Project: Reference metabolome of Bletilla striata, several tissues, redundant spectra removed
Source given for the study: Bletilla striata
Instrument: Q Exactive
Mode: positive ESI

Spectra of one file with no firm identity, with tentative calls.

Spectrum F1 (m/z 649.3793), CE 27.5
55.0551 [16] "C4H7+"; 57.0344 [22] "C3H5O+"; 61.0293 [75] "C2H5O2+"; 67.0551 [19] "C5H7+"; 69.0343 [30] "C4H5O+"; 69.0707 [27] "C5H9+"; 73.0292 [24] "C3H5O2+"; 79.0549 [10] "C6H7+"; 81.0342 [23] "C5H5O+"; 81.0706 [24] "C6H9+"; 83.0863 [15] "C6H11+"; 85.0291 [88] "C4H5O2+"; 91.0396 [44] "C3H7O3+"; 93.0704 [12] "C7H9+"; 95.0861 [23] "C7H11+"; 97.0289 [68] "C5H5O2+"; 99.0445 [13] "C5H7O2+"; 103.0396 [12] "C4H7O3+"; 109.0287 [14] "C6H5O2+"; 121.1016 [16] "C9H13+"; 127.0392 [35] "C6H7O3+"; 135.1169 [10] "C10H15+"; 145.0495 [18] "C6H9O4+"; 183.0653 [12] "C9H11O4+"; 201.0764 [10] "C9H13O5+"; 251.2369 [22] "C17H31O+"; 325.2738 [100] "C20H37O3+"; 469.3156 [12]
Interpretation: Tentative composition C32H57O13+. (p = 0.83)

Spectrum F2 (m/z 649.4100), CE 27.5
55.0551 [26] "C4H7+"; 67.0550 [56] "C5H7+"; 69.0707 [20] "C5H9+"; 79.0549 [41] "C6H7+"; 81.0706 [46] "C6H9+"; 91.0549 [31] "C7H7+"; 93.0705 [32] "C7H9+"; 95.0861 [37] "C7H11+"; 105.0703 [27] "C8H9+"; 107.0860 [17] "C8H11+"; 109.1018 [18] "C8H13+"; 119.0859 [23] "C9H11+"; 121.1017 [16] "C9H13+"; 131.0854 [15] "C10H11+"; 133.1009 [16] "C10H13+"; 171.0805 [15] "C12H11O+"; 173.0596 [23] "C11H9O2+"; 187.0755 [38] "C12H11O2+"; 195.0801 [18]; 207.0801 [18]; 211.0753 [15] "C14H11O2+"; 221.0956 [19]; 233.0966 [19] "C17H13O+"; 539.3539 [31] "C37H47O3+"; 557.3632 [47] "C37H49O4+ (loss of C3H8O3)"; 613.3892 [37] "C40H53O5+ (loss of 2 H2O)"; 631.3984 [72]; 649.4102 [100] "C40H57O7+ (precursor)"
Interpretation: Tentative composition C40H57O7+. (p = 0.63)

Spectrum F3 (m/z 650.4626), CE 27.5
55.0551 [11] "C4H7+"; 67.0551 [7] "C5H7+"; 69.0343 [4] "C4H5O+"; 69.0706 [15] "C5H9+"; 71.0498 [11] "C4H7O+"; 79.0549 [7] "C6H7+"; 81.0340 [4]; 81.0706 [14] "C6H9+"; 83.0861 [7] "C6H11+"; 85.0290 [5] "C4H5O2+"; 91.0550 [15] "C7H7+"; 93.0703 [7] "C7H9+"; 95.0862 [16] "C7H11+"; 105.0705 [26] "C8H9+"; 107.0859 [20] "C8H11+"; 109.1013 [3]; 117.0705 [6] "C9H9+"; 119.0859 [100] "C9H11+"; 121.1018 [5] "C9H13+"; 133.1012 [21] "C10H13+"; 145.1014 [3]; 147.1175 [3]; 175.1484 [78] "C13H19+"; 506.3486 [3]
Interpretation: Ion C37H64NO8+, likely [M+NH4]+ of C37H60O8; structure open. (p = 0.76)

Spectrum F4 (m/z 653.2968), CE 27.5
223.1223 [4]; 225.1379 [6]; 287.0539 [5]; 429.1720 [5]; 431.1832 [5] "C22H27N2O7+"; 443.1875 [4]; 445.2028 [4]; 446.2114 [4]; 447.2162 [4]; 459.2168 [5]; 487.2142 [13]; 529.2205 [6]; 533.2521 [4]; 561.2497 [93] "C34H33N4O4+ (loss of C3H8O3)"; 562.2523 [6]; 589.2459 [9] "C35H33N4O5+ (loss of C2H8O2)"; 621.2706 [100]; 622.2700 [5]
Interpretation: Ion C37H41N4O7+, likely [M+H]+ of C37H40N4O7; structure open. Likely class: Tetrapyrroles and derivatives. (p = 0.97).
Possible structures for C37H40N4O7 [M+H]+ (probability): 0.14 C=Cc1c2[nH]c(c1C)C=C1N=C(C(=C(O)C(=O)OC)C3=NC(=CC4=NC(=C2)C(C)=C4CC)C(C)=C3C(=O)OC)C(CCC(=O)OC)C1C | 0.08 C=Cc1c(C)c2cc3nc(c4c5nc(cc6[nH]c(cc1[nH]2)c(C)c6CC)C(C)=C5C(=O)OC4(OC)C(=O)OC)C(CCC(=O)OC)C3C | 0.78 something else

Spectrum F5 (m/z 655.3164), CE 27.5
55.0551 [24] "C4H7+"; 57.0708 [21] "C4H9+"; 67.0549 [8] "C5H7+"; 79.0548 [7] "C6H7+"; 81.0705 [10] "C6H9+"; 83.0498 [100] "C5H7O+"; 91.0550 [13] "C7H7+"; 93.0704 [7] "C7H9+"; 95.0863 [5] "C7H11+"; 98.9848 [5] "H4O4P+"; 105.0706 [7] "C8H9+"; 128.0623 [8]; 129.0702 [16] "C10H9+"; 141.0699 [6] "C11H9+"; 147.0806 [8] "C10H11O+"; 147.1169 [15] "C11H15+"; 175.0157 [48] "C6H8O4P+"; 181.0262 [68] "C5H10O5P+"; 227.0470 [28] "C10H12O4P+"; 257.0574 [8] "C11H14O5P+"; 283.1105 [9] "C14H20O4P+"; 313.1199 [49] "C15H22O5P+"; 369.1830 [27] "C19H30O5P+"; 543.1910 [56] "C25H37O9P2+"; 563.2567 [6] "C26H45O9P2+ (loss of C7H8)"; 599.2535 [88] "C29H45O9P2+ (loss of C4H8)"; 623.2745 [7]; 655.3184 [40] "C33H53O9P2+ (precursor)"
Interpretation: Tentative composition C33H53O9P2+. (p = 0.66).
Possible structures for C33H52O9P2 [M+H]+ (probability): 0.13 CC(C)(C)c1ccc(OP(=O)(O)OCC2(CO)COP(=O)(Oc3ccc(C(C)(C)C)cc3C(C)(C)C)OC2)c(C(C)(C)C)c1 (in silico) | 0.87 something else

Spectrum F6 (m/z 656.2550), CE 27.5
107.0496 [100] "C7H7O+"
Interpretation: Tentative composition C30H42NO15+. (p = 0.51)

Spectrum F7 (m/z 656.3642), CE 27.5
55.0552 [23] "C4H7+"; 67.0551 [25] "C5H7+"; 79.0550 [24] "C6H7+"; 81.0706 [22] "C6H9+"; 83.0862 [14] "C6H11+"; 91.0550 [24] "C7H7+"; 93.0704 [12] "C7H9+"; 97.1019 [25] "C7H13+"; 103.0548 [12] "C8H7+"; 105.0703 [15] "C8H9+"; 107.0496 [13] "C7H7O+"; 107.0861 [13] "C8H11+"; 117.0703 [32] "C9H9+"; 119.0860 [9] "C9H11+"; 125.0964 [19] "C8H13O+"; 129.0699 [13] "C10H9+"; 131.0860 [21] "C10H11+"; 145.1017 [9] "C11H13+"; 169.1015 [8] "C13H13+"; 187.1484 [7] "C14H19+"; 189.1121 [9] "C9H17O4+"; 197.1328 [8] "C15H17+"; 215.1436 [33] "C15H19O+"; 227.1280 [21] "C12H19O4+"; 367.2265 [11]; 441.2639 [54]; 459.2744 [100] "C27H39O6+"; 477.2830 [11]
Interpretation: Ion C33H54NO12+, likely [M+NH4]+ of C33H50O12; structure open. (p = 0.81)

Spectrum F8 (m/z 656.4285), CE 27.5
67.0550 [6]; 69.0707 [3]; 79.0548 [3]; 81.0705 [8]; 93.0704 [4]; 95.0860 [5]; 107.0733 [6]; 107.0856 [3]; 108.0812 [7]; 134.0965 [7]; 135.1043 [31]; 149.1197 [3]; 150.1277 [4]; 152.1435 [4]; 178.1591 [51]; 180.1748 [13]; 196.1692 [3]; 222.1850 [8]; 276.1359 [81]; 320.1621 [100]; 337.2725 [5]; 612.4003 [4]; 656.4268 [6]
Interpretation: Small ions: 134.0965 C9H12N+, 108.0812 C7H10N+, 95.0860 C7H11+, 81.0705 C6H9+. No formula scored well. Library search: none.

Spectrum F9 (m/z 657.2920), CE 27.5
67.0551 [10] "C5H7+"; 69.0707 [9] "C5H9+"; 79.0550 [9] "C6H7+"; 81.0706 [22] "C6H9+"; 91.0546 [10] "C7H7+"; 93.0705 [16] "C7H9+"; 95.0861 [18] "C7H11+"; 105.0701 [14] "C8H9+"; 107.0858 [18] "C8H11+"; 109.1018 [12] "C8H13+"; 119.0857 [13] "C9H11+"; 121.1015 [10] "C9H13+"; 133.1017 [9] "C10H13+"; 423.2179 [18]; 461.2366 [9]; 479.2509 [9]; 495.2355 [11]; 508.2487 [11]; 509.2607 [11]; 510.2632 [10]; 511.2739 [13] "C33H37NO4+•"; 537.2522 [19] "C32H33N4O4+"; 538.2585 [8]; 553.2834 [11] "C33H37N4O4+"; 581.2760 [26] "C34H37N4O5+ (loss of C2H4O3)"; 597.2713 [57] "C34H37N4O6+ (loss of C2H4O2)"; 613.3024 [71] "C35H41N4O6+ (loss of CO2)"; 625.2653 [100]
Interpretation: Ion C36H41N4O8+, likely [M+H]+ of C36H40N4O8; structure open. Likely class: Tetrapyrroles and derivatives. (p = 0.77)

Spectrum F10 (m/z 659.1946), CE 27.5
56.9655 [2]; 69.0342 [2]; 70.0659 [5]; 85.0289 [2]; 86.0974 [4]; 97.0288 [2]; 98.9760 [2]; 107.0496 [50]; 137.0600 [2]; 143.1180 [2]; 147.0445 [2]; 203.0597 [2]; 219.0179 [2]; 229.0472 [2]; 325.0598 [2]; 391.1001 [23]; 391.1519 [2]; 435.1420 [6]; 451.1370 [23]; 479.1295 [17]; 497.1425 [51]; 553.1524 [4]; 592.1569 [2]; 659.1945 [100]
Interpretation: Precursor loses C6H10O5 to 497.1425. Small ions: 107.0496 C7H7O+. No formula scored well. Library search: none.

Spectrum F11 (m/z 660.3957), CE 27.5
55.0551 [7] "C4H7+"; 67.0551 [22] "C5H7+"; 69.0708 [7] "C5H9+"; 79.0550 [14] "C6H7+"; 81.0706 [21] "C6H9+"; 91.0548 [23] "C7H7+"; 93.0705 [17] "C7H9+"; 95.0861 [12] "C7H11+"; 105.0704 [20] "C8H9+"; 107.0859 [9] "C8H11+"; 117.0703 [8] "C9H9+"; 119.0859 [13] "C9H11+"; 121.1016 [8] "C9H13+"; 129.0701 [6] "C10H9+"; 131.0858 [17] "C10H11+"; 133.1013 [9] "C10H13+"; 145.1012 [9] "C11H13+"; 159.1171 [7] "C12H15+"; 331.1577 [8]; 332.1614 [6]; 349.1678 [11] "C22H23NO3+•"; 350.1716 [11]; 353.2477 [8] "C24H33O2+"; 368.1832 [8]; 371.2585 [8]; 389.2690 [14] "C24H37O4+"; 445.2957 [28]; 463.3058 [100] "C27H43O6+"
Interpretation: Tentative composition C33H58NO12+. (p = 0.57)

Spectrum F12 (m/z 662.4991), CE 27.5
55.0552 [32] "C4H7+"; 67.0551 [81] "C5H7+"; 69.0707 [32] "C5H9+"; 79.0550 [57] "C6H7+"; 81.0706 [100] "C6H9+"; 83.0860 [16] "C6H11+"; 87.0447 [55] "C4H7O2+"; 91.0549 [55] "C7H7+"; 93.0706 [70] "C7H9+"; 95.0861 [72] "C7H11+"; 97.1016 [15] "C7H13+"; 105.0705 [54] "C8H9+"; 107.0859 [55] "C8H11+"; 109.1016 [40] "C8H13+"; 117.0703 [19] "C9H9+"; 119.0859 [44] "C9H11+"; 121.1015 [36] "C9H13+"; 131.0858 [26] "C10H11+"; 133.1013 [31] "C10H13+"; 135.1170 [25] "C10H15+"; 145.1016 [28] "C11H13+"; 147.1170 [21] "C11H15+"; 157.1009 [15] "C12H13+"; 159.1172 [21] "C12H15+"; 227.1278 [22] "C12H19O4+"; 275.2008 [34] "C18H27O2+"; 335.2579 [46]; 349.2382 [31] "C21H33O4+"
Interpretation: Tentative composition C39H68NO7+. (p = 0.59)

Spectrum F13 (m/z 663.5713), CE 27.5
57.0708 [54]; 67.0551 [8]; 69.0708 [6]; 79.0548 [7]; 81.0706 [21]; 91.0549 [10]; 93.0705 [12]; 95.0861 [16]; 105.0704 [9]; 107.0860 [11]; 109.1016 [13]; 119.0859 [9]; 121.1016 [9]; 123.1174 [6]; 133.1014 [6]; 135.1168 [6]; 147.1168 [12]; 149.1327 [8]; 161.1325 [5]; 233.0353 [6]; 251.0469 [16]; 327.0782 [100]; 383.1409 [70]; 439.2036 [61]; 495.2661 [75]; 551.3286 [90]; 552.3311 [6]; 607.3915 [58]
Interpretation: Small ions: 149.1327 C11H17+, 147.1168 C11H15+, 135.1168 C10H15+, 133.1014 C10H13+, 123.1174 C9H15+, 121.1016 C9H13+, 119.0859 C9H11+, 109.1016 C8H13+, 107.0860 C8H11+, 105.0704 C8H9+, 95.0861 C7H11+, 93.0705 C7H9+, 91.0549 C7H7+, 81.0706 C6H9+, 79.0548 C6H7+. No formula scored well. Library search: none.

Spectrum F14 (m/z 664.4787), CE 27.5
55.0186 [6] "C3H3O+"; 55.0551 [6] "C4H7+"; 57.0707 [6] "C4H9+"; 67.0549 [13] "C5H7+"; 69.0707 [7] "C5H9+"; 79.0549 [15] "C6H7+"; 81.0706 [29] "C6H9+"; 83.0861 [5] "C6H11+"; 91.0548 [8] "C7H7+"; 93.0706 [13] "C7H9+"; 95.0863 [16] "C7H11+"; 105.0705 [10] "C8H9+"; 107.0859 [11] "C8H11+"; 109.0655 [9] "C7H9O+"; 109.1015 [5] "C8H13+"; 111.0445 [15] "C6H7O2+"; 119.0858 [7] "C9H11+"; 121.1013 [9] "C9H13+"; 133.1010 [6] "C10H13+"; 135.1170 [5] "C10H15+"; 137.0599 [100] "C8H9O2+"; 161.0960 [7] "C11H13O+"; 161.1327 [5] "C12H17+"; 277.1802 [54] "C17H25O3+"; 335.2574 [32]; 351.2155 [16]; 552.3303 [6]; 611.4290 [49]
Interpretation: Ion C38H66NO8+, likely [M+NH4]+ of C38H62O8; structure open. (p = 0.87)

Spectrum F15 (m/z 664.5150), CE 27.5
55.0551 [34] "C4H7+"; 57.0345 [15] "C3H5O+"; 67.0551 [95] "C5H7+"; 69.0707 [36] "C5H9+"; 79.0550 [72] "C6H7+"; 81.0707 [100] "C6H9+"; 83.0862 [18] "C6H11+"; 91.0549 [46] "C7H7+"; 93.0705 [72] "C7H9+"; 95.0862 [67] "C7H11+"; 105.0704 [45] "C8H9+"; 107.0860 [39] "C8H11+"; 109.1016 [27] "C8H13+"; 117.0703 [16] "C9H9+"; 119.0860 [33] "C9H11+"; 121.1016 [25] "C9H13+"; 131.0859 [22] "C10H11+"; 133.1016 [25] "C10H13+"; 135.1172 [14] "C10H15+"; 145.1013 [17] "C11H13+"; 147.1171 [16] "C11H15+"; 159.1174 [19] "C12H15+"; 269.1747 [15] "C15H25O4+"; 335.2583 [21] "C21H35O3+"; 337.2741 [51] "C21H37O3+"; 349.2373 [15] "C21H33O4+"; 529.3894 [39]; 611.4675 [19] "C39H63O5+ (loss of 2 H2O + NH3)"
Interpretation: Tentative composition C39H70NO7+.

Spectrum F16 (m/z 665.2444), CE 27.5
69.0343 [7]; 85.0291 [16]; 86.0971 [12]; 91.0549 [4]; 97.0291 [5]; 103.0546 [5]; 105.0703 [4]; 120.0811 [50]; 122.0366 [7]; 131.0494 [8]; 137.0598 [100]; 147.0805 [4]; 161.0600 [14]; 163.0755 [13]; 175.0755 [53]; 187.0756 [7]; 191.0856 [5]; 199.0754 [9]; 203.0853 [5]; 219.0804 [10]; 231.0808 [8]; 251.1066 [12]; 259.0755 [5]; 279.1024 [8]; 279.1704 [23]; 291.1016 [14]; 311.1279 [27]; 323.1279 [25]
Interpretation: Small ions: 120.0811 C8H10N+, 103.0546 C8H7+, 97.0291 C5H5O2+, 86.0971 C5H12N+, 85.0291 C4H5O2+. No formula scored well. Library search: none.

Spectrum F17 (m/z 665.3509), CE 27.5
57.0343 [1] "C3H5O+"; 61.0293 [3] "C2H5O2+"; 67.0551 [5] "C5H7+"; 69.0344 [2] "C4H5O+"; 69.0708 [2] "C5H9+"; 73.0291 [2] "C3H5O2+"; 79.0549 [3] "C6H7+"; 81.0344 [2] "C5H5O+"; 81.0706 [8] "C6H9+"; 83.0863 [1] "C6H11+"; 85.0291 [3] "C4H5O2+"; 91.0394 [2] "C3H7O3+"; 91.0548 [1] "C7H7+"; 93.0704 [5] "C7H9+"; 95.0860 [2] "C7H11+"; 97.0289 [3] "C5H5O2+"; 97.0653 [1] "C6H9O+"; 105.0703 [1] "C8H9+"; 107.0494 [3] "C7H7O+"; 107.0859 [2] "C8H11+"; 121.1014 [2] "C9H13+"; 127.0393 [1] "C6H7O3+"; 149.1326 [3] "C11H17+"; 159.1175 [1] "C12H15+"; 235.1308 [1] "C12H20NaO3+"; 243.0848 [2] "C9H16NaO6+"; 453.2095 [13] "C21H34NaO9+"; 665.3505 [100] "C33H54NaO12+ (precursor)"
Interpretation: Ion C33H54NaO12+, likely [M+Na]+ of C33H54O12; structure open. (p = 0.78)

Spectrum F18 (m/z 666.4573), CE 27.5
67.0550 [5] "C5H7+"; 69.0343 [47] "C4H5O+"; 69.0707 [5] "C5H9+"; 79.0548 [5] "C6H7+"; 81.0705 [9] "C6H9+"; 85.0654 [4] "C5H9O+"; 91.0545 [4] "C7H7+"; 93.0704 [9] "C7H9+"; 95.0861 [11] "C7H11+"; 105.0705 [6] "C8H9+"; 107.0496 [5] "C7H7O+"; 107.0860 [16] "C8H11+"; 109.0650 [6] "C7H9O+"; 119.0858 [5] "C9H11+"; 121.1015 [18] "C9H13+"; 123.1169 [9] "C9H15+"; 125.0963 [23] "C8H13O+"; 131.0859 [6] "C10H11+"; 133.1009 [8] "C10H13+"; 135.0806 [13] "C9H11O+"; 135.1167 [8] "C10H15+"; 149.0965 [12] "C10H13O+"; 153.0912 [8] "C9H13O2+"; 163.1485 [5] "C12H19+"; 167.1066 [4] "C10H15O2+"; 173.1326 [23] "C13H17+"; 191.1431 [82] "C13H19O+"; 209.1537 [100] "C13H21O2+"
Interpretation: Ion C37H64NO9+, likely [M+NH4]+ of C37H60O9; structure open. (p = 0.77)

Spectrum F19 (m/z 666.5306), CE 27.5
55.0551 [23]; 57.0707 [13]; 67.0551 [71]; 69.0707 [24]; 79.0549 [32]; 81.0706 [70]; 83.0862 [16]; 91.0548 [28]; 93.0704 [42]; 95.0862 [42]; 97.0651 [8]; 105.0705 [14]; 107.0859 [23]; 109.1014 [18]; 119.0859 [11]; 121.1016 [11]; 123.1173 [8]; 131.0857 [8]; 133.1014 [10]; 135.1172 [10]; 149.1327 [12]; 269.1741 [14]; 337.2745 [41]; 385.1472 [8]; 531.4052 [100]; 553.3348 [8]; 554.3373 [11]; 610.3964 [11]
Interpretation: Small ions: 149.1327 C11H17+, 135.1172 C10H15+, 133.1014 C10H13+, 131.0857 C10H11+, 123.1173 C9H15+, 121.1016 C9H13+, 119.0859 C9H11+, 109.1014 C8H13+, 107.0859 C8H11+, 105.0705 C8H9+, 97.0651 C6H9O+, 95.0862 C7H11+, 93.0704 C7H9+, 91.0548 C7H7+, 83.0862 C6H11+, 81.0706 C6H9+, 79.0549 C6H7+. No formula scored well. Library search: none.
